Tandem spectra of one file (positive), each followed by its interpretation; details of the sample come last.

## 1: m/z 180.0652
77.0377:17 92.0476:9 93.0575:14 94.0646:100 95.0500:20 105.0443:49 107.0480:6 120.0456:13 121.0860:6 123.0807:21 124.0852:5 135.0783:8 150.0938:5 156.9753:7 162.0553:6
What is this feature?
Ion C9H10NO3+, likely [M+H]+ of C9H9NO3; structure open. This scan alone may not settle the call. Observed at 2.2 min.
Ranked candidates for C9H9NO3 [M+H]+: 4-Acetamidobenzoic acid, CC(=O)Nc1ccc(C(=O)O)cc1 (0.15) | something else (0.85)
Annotated peaks: 77.0377 C6H5+ | 93.0575 C6H7N+• | 94.0646 C6H8N+ (loss of C3H2O3) | 162.0553 C9H8NO2+ (loss of H2O)

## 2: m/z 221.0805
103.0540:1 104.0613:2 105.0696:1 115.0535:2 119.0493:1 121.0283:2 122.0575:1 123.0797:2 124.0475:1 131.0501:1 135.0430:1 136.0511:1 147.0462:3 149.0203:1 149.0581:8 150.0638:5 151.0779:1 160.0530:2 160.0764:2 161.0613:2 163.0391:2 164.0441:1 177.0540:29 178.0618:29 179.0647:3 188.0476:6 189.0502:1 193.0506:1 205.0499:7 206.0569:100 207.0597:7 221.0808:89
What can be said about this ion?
Likely Eugenitin, COc1cc2oc(C)cc(=O)c2c(O)c1C or a close isomer (C12H12O4, [M+H]+). Class: Benzopyrans. Observed at 2.6 min.
Ranked candidates for C12H12O4 [M+H]+: Eugenitin, COc1cc2oc(C)cc(=O)c2c(O)c1C (0.31) | 2,6-dimethyl-5-methoxyl-7-hydroxylchromone, COc1c(C)c(O)cc2oc(C)cc(=O)c12 (0.06) | Isoeugenitin, COc1cc(O)c2c(=O)cc(C)oc2c1C (0.04) | something else (0.59)
Annotated peaks: 177.0540 C10H9O3+ (loss of C2H4O) | 178.0618 C10H10O3+• | 206.0569 C11H10O4+• | 221.0808 C12H13O4+ (precursor)

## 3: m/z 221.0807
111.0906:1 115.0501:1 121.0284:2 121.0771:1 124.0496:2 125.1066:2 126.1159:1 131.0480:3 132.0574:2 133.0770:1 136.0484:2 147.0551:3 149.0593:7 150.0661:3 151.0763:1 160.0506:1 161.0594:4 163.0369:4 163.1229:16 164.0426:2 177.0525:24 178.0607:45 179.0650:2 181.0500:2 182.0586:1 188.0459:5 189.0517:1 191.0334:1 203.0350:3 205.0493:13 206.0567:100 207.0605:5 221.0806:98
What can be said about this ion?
Ion C12H13O4+, likely [M+H]+ of C12H12O4; structure open. Class: Benzopyrans. This scan alone may not settle the call. Observed at 2.6 min.
Ranked candidates for C12H12O4 [M+H]+: Eugenitin, COc1cc2oc(C)cc(=O)c2c(O)c1C (0.20) | Isoeugenitin, COc1cc(O)c2c(=O)cc(C)oc2c1C (0.04) | 7-hydroxy-5-methoxy-2,3-dimethylchromone, COc1cc(O)cc2oc(C)c(C)c(=O)c12 (0.03) | something else (0.73)
Annotated peaks: 149.0593 C9H9O2+ (loss of C3H4O2) | 161.0594 C10H9O2+ (loss of C2H4O2) | 205.0493 C11H9O4+ (loss of CH4) | 206.0567 C11H10O4+• | 221.0806 C12H13O4+ (precursor)

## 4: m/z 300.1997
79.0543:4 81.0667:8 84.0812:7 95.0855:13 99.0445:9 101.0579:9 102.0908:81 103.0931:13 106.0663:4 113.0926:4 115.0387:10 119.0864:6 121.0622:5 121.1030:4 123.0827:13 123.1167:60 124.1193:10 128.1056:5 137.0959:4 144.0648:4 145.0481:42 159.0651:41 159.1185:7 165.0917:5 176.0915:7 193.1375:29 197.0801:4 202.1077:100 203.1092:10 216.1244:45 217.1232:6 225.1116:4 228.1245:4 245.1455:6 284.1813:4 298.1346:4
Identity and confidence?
Reads as magnesium adduct ion (MgC12H31NO4Na+). Observed at 2.6 min.

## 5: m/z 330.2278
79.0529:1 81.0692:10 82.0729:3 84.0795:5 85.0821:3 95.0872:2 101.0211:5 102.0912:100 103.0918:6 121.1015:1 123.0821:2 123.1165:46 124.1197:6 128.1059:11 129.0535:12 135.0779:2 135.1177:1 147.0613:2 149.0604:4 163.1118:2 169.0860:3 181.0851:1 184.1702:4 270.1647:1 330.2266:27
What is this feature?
Ion C17H32NO5+, likely [M+H]+ of C17H31NO5; structure open. Class: Fatty Acyls. Observed at 2.7 min.
Ranked candidates for C17H31NO5 [M+H]+: CCOC(=O)CCC(=O)OC1CC(C)(C)N(CCO)C(C)(C)C1 (in silico) (0.20) | CCOC(=O)CCC(=O)OC(C)N1C(C)(C)CC(O)CC1(C)C (0.03) | something else (0.77)
Annotated peaks: 81.0692 C6H9+ | 84.0795 C5H10N+ | 102.0912 C5H12NO+ | 123.1165 C9H15+ | 128.1059 C7H14NO+ | 129.0535 C6H9O3+ | 330.2266 C17H32NO5+ (precursor)

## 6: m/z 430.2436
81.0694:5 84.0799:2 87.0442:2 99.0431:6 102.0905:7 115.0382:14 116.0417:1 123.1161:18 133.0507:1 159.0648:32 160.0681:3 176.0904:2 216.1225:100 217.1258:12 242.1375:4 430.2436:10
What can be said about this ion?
Likely COC(=O)CCC(=O)OCCN1C(C)(C)CC(OC(=O)CCC(=O)OC)CC1(C)C (C21H35NO8, [M+H]+). Class: Carboxylic acids and derivatives. Observed at 2.9 min.
Ranked candidates for C21H35NO8 [M+H]+: COC(=O)CCC(=O)OCCN1C(C)(C)CC(OC(=O)CCC(=O)OC)CC1(C)C (0.78) | something else (0.22)
Annotated peaks: 81.0694 C6H9+ | 99.0431 C5H7O2+ | 102.0905 C5H12NO+ | 115.0382 C5H7O3+ | 123.1161 C9H15+ | 159.0648 C7H11O4+ | 216.1225 C10H18NO4+ | 242.1375 C12H20NO4+ | 430.2436 C21H36NO8+ (precursor)

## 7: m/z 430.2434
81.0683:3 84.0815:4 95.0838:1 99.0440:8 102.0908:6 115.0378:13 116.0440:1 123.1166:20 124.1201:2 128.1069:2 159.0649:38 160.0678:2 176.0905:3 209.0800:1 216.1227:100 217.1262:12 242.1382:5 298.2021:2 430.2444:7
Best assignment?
Likely COC(=O)CCC(=O)OCCN1C(C)(C)CC(OC(=O)CCC(=O)OC)CC1(C)C (C21H35NO8, [M+H]+). Class: Carboxylic acids and derivatives. Observed at 3.0 min.
Ranked candidates for C21H35NO8 [M+H]+: COC(=O)CCC(=O)OCCN1C(C)(C)CC(OC(=O)CCC(=O)OC)CC1(C)C (0.78) | something else (0.22)
Annotated peaks: 99.0440 C5H7O2+ | 102.0908 C5H12NO+ | 115.0378 C5H7O3+ | 123.1166 C9H15+ | 159.0649 C7H11O4+ | 216.1227 C10H18NO4+ | 242.1382 C12H20NO4+ | 430.2444 C21H36NO8+ (precursor)

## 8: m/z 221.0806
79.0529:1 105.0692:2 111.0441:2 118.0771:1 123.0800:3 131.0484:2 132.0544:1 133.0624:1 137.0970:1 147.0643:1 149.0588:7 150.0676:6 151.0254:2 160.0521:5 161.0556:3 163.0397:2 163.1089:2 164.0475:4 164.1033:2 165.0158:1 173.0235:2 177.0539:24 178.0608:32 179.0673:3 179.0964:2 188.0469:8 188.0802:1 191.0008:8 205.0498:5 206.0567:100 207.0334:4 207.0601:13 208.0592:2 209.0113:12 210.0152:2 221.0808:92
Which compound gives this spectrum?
Likely Eugenitin, COc1cc2oc(C)cc(=O)c2c(O)c1C or a close isomer (C12H12O4, [M+H]+). Class: Benzopyrans. Observed at 4.0 min.
Ranked candidates for C12H12O4 [M+H]+: Eugenitin, COc1cc2oc(C)cc(=O)c2c(O)c1C (0.31) | 2,6-dimethyl-5-methoxyl-7-hydroxylchromone, COc1c(C)c(O)cc2oc(C)cc(=O)c12 (0.06) | Isoeugenitin, COc1cc(O)c2c(=O)cc(C)oc2c1C (0.04) | something else (0.59)
Annotated peaks: 149.0588 C9H9O2+ (loss of C3H4O2) | 177.0539 C10H9O3+ (loss of C2H4O) | 205.0498 C11H9O4+ (loss of CH4) | 206.0567 C11H10O4+• | 221.0808 C12H13O4+ (precursor)

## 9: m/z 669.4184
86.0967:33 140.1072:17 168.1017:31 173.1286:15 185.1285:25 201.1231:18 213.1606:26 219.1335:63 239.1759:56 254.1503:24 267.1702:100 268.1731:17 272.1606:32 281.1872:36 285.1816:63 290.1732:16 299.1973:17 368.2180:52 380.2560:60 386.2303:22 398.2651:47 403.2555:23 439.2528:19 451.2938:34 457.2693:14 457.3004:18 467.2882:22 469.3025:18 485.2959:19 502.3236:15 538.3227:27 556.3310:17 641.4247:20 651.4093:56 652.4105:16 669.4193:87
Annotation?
Small ions: 140.1072 C8H14NO+, 86.0967 C5H12N+. Observed at 4.2 min.

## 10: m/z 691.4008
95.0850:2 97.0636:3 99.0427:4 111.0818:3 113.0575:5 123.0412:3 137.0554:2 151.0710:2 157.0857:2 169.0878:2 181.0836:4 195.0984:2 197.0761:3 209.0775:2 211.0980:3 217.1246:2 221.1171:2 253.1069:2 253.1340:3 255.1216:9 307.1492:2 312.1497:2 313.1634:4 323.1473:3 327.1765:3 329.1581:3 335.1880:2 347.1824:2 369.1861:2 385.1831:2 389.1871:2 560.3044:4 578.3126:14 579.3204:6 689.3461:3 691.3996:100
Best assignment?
Best ion formula, uncertain: C38H59O11+. This scan alone may not settle the call. Observed at 4.3 min.

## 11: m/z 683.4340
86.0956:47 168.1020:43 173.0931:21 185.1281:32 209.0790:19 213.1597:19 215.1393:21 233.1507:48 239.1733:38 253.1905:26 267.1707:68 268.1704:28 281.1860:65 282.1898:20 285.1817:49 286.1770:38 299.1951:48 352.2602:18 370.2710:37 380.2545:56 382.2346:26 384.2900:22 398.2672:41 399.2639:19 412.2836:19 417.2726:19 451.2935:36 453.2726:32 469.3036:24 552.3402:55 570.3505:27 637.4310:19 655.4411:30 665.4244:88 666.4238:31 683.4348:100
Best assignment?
Small ions: 168.1020 C9H14NO2+, 86.0956 C5H12N+. Observed at 4.3 min.

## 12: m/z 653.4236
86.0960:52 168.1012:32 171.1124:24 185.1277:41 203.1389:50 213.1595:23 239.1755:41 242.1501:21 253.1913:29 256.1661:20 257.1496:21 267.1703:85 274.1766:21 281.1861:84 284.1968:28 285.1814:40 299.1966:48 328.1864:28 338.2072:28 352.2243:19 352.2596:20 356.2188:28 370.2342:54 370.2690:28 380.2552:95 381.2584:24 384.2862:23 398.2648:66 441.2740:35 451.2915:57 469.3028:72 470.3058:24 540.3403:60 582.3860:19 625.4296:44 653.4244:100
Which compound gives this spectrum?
Small ions: 171.1124 C8H15N2O2+, 86.0960 C5H12N+. Observed at 4.4 min.

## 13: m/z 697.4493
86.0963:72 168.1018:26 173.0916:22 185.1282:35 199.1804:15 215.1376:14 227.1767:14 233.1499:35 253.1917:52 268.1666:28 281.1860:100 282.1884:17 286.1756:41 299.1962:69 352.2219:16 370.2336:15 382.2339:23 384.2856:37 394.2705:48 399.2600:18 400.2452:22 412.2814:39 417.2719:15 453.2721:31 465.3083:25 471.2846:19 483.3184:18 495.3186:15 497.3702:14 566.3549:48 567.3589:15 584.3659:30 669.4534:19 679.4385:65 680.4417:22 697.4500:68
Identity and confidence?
Precursor loses H2O to 679.4385, CO to 669.4534. Small ions: 173.0916 C7H13N2O3+, 168.1018 C9H14NO2+, 86.0963 C5H12N+. Observed at 4.5 min.

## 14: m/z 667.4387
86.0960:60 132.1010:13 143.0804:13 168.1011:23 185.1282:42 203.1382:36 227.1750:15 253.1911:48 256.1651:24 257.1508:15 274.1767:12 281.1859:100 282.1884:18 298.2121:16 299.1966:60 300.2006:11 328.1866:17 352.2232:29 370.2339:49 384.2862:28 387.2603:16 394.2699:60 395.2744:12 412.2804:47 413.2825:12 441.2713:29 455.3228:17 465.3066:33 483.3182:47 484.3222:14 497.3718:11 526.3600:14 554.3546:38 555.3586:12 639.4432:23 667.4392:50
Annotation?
Precursor loses CO to 639.4432. Small ions: 143.0804 C6H11N2O2+, 86.0960 C5H12N+. Observed at 4.6 min.

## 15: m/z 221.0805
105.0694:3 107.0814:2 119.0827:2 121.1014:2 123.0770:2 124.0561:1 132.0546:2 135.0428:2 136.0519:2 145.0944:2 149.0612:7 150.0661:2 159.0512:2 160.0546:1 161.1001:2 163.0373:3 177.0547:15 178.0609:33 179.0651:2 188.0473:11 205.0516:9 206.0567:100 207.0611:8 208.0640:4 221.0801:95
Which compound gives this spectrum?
Best ion formula, uncertain: C12H13O4+. This ion alone may not settle the call. Observed at 4.7 min.
Annotated peaks: 177.0547 C10H9O3+ (loss of C2H4O) | 178.0609 C10H10O3+• | 206.0567 C11H10O4+• | 221.0801 C12H13O4+ (precursor)

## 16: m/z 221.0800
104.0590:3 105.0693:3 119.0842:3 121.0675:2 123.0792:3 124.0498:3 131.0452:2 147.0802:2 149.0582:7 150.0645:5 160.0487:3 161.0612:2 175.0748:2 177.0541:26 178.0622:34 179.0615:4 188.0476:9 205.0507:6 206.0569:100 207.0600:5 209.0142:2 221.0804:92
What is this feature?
Likely Eugenitin, COc1cc2oc(C)cc(=O)c2c(O)c1C or a close isomer (C12H12O4, [M+H]+). Class: Benzopyrans. Observed at 5.2 min.
Ranked candidates for C12H12O4 [M+H]+: Eugenitin, COc1cc2oc(C)cc(=O)c2c(O)c1C (0.31) | 2,6-dimethyl-5-methoxyl-7-hydroxylchromone, COc1c(C)c(O)cc2oc(C)cc(=O)c12 (0.06) | Isoeugenitin, COc1cc(O)c2c(=O)cc(C)oc2c1C (0.04) | something else (0.59)
Annotated peaks: 149.0582 C9H9O2+ (loss of C3H4O2) | 177.0541 C10H9O3+ (loss of C2H4O) | 178.0622 C10H10O3+• | 206.0569 C11H10O4+• | 221.0804 C12H13O4+ (precursor)

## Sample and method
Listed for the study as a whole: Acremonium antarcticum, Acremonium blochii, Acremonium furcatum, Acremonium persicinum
Acquired on: impact HD
Preparation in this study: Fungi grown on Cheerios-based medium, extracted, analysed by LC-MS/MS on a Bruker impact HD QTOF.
Sample: method: LC-MS/MS, Bruker impact HD; medium: Cheerios-based medium
Title: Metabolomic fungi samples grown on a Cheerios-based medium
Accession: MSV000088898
